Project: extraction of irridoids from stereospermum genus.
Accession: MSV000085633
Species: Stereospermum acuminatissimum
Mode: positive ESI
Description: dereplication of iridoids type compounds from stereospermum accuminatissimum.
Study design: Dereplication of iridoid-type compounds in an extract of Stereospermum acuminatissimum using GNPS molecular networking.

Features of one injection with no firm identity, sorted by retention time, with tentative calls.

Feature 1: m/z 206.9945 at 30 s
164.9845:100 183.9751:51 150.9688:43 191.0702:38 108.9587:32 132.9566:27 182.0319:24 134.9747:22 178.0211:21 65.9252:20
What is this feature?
Reads as inorganic or metal-containing ion.

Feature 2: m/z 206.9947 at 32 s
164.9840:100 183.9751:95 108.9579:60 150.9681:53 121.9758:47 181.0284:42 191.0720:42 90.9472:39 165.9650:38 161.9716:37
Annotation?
Reads as inorganic or metal-containing ion.

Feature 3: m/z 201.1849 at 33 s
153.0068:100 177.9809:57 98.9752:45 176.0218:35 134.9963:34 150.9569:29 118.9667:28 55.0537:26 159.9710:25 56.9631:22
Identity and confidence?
Fragments with one fitting formula: 55.0537 C4H7+.

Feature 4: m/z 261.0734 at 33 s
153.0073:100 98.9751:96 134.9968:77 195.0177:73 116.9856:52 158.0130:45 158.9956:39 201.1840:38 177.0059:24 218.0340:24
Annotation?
No confident match or formula.

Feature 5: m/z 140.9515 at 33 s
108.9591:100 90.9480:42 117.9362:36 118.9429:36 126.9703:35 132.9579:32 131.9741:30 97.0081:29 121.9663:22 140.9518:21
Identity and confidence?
Reads as inorganic or metal-containing ion.

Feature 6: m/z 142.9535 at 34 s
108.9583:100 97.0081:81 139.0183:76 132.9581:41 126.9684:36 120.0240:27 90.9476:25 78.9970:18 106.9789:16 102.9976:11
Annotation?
Reads as iron adduct ion (FeC2H3N2O2+).

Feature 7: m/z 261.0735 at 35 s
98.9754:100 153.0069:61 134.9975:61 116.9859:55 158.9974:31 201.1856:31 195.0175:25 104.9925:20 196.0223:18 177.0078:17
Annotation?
Unassigned.

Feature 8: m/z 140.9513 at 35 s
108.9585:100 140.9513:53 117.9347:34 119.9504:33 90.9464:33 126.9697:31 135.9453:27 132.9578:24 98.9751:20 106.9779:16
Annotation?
Reads as inorganic or metal-containing ion.

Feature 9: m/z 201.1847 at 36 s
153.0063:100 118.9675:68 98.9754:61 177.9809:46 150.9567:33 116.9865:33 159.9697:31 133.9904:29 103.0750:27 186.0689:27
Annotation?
Fragments with one fitting formula: 103.0750 C5H11O2+.

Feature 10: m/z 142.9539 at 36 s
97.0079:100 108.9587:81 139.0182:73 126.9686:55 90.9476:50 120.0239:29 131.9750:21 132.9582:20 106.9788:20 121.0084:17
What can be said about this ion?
Reads as iron adduct ion (FeC2H3N2O2+).

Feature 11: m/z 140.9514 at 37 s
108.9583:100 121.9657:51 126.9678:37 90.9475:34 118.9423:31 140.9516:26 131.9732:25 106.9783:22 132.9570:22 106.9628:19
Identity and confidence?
Reads as inorganic or metal-containing ion.

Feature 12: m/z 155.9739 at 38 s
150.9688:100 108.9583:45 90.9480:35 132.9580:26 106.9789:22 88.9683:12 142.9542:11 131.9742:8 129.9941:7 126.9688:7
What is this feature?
Reads as inorganic or metal-containing ion.

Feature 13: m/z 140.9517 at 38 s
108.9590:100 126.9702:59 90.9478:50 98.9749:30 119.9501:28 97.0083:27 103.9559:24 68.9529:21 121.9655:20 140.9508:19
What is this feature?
Reads as inorganic or metal-containing ion.

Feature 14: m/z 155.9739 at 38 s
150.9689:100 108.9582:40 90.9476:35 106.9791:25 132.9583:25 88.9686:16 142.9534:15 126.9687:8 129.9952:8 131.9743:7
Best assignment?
Reads as inorganic or metal-containing ion.

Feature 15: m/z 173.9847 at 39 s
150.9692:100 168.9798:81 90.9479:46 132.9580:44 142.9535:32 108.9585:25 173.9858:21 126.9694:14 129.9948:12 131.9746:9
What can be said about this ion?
Reads as inorganic or metal-containing ion.

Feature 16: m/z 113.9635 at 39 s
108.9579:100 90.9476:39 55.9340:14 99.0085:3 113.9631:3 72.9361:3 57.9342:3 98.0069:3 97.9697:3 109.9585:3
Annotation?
Reads as inorganic or metal-containing ion.

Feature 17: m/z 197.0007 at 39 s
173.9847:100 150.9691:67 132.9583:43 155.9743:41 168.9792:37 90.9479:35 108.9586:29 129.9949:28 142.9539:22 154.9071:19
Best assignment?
Reads as inorganic or metal-containing ion.

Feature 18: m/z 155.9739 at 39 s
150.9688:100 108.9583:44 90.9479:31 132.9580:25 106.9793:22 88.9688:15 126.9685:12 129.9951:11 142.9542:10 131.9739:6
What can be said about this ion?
Reads as inorganic or metal-containing ion.

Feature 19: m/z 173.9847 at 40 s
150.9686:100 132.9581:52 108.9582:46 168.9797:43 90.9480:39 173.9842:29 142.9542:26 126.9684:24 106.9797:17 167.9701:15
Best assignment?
Reads as inorganic or metal-containing ion.

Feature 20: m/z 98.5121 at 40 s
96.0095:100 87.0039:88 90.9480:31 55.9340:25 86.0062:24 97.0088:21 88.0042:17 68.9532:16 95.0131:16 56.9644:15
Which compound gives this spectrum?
No annotation.

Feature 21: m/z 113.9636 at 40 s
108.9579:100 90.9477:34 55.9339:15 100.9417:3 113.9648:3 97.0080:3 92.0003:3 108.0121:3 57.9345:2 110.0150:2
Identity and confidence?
Reads as inorganic or metal-containing ion.

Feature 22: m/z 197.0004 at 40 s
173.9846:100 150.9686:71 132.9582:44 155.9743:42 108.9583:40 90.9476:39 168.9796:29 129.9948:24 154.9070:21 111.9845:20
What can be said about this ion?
Reads as inorganic or metal-containing ion.

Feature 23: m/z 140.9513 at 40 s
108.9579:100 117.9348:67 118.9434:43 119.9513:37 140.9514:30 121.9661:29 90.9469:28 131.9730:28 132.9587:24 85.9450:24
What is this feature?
Reads as inorganic or metal-containing ion.

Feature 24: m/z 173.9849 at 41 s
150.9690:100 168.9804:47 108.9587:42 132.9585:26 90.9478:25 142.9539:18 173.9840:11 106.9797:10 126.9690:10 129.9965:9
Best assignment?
Reads as inorganic or metal-containing ion.

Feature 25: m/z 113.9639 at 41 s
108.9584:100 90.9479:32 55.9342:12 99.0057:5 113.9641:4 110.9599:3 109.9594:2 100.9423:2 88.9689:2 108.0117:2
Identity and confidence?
Reads as inorganic or metal-containing ion.

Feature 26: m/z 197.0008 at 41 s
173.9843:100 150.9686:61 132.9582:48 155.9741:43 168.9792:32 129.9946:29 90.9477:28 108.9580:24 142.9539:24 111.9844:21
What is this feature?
Reads as inorganic or metal-containing ion.

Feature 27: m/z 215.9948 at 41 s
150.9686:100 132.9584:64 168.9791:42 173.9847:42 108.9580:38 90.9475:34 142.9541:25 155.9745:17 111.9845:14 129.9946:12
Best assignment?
Reads as inorganic or metal-containing ion.

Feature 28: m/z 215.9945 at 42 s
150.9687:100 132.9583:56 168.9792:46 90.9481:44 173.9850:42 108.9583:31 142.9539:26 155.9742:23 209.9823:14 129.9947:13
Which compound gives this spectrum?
Reads as inorganic or metal-containing ion.

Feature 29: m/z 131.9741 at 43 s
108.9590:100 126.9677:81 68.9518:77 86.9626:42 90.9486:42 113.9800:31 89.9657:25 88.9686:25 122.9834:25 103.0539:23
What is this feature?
Reads as inorganic or metal-containing ion.

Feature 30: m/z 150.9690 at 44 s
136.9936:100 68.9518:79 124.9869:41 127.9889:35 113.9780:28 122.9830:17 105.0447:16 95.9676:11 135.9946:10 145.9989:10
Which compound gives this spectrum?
Reads as inorganic or metal-containing ion.

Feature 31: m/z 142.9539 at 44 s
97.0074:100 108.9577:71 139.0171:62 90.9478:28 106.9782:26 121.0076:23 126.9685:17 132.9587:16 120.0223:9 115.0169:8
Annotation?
Reads as iron adduct ion (FeC2H3N2O2+).

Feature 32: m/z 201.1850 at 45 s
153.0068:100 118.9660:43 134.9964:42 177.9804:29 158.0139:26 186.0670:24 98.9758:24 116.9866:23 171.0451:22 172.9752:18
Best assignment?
Unknown.

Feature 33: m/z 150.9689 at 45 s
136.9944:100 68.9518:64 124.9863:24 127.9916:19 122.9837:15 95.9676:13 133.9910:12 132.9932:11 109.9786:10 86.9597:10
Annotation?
Reads as inorganic or metal-containing ion.

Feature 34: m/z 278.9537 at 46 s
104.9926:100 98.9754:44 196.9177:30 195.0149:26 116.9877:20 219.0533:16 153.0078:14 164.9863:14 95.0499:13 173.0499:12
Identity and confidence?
No annotation.
